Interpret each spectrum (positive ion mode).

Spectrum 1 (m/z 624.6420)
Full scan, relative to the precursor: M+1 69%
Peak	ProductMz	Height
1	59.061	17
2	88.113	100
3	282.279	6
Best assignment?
Small ions: 88.113 C5H14N+, 59.061 C2H7N2+. Formula candidates: C44H82N+, score 0.11. Retention time: 11.4 min. Energy setting: 40.

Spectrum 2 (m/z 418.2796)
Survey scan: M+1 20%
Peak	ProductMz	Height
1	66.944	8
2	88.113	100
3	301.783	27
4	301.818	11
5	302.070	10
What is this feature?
Tentative composition C21H40NO7+. A better scan would help confirm this. Retention time: 11.4 min. Energy setting: 40.
Annotated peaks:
- 88.113: C5H14N+

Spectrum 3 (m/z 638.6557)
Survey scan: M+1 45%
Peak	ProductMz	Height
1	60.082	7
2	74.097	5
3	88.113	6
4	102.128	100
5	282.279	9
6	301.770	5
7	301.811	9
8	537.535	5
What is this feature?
Small ions: 102.128 C6H16N+, 88.113 C5H14N+, 74.097 C4H12N+, 60.082 C3H10N+. Formula candidates: C40H84N3O2+, score 0.41. Retention time: 11.4 min. Energy setting: 40.

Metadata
Instrument: Thermo Q Exactive HF hybrid Orbitrap
Sample: run type: blank
Data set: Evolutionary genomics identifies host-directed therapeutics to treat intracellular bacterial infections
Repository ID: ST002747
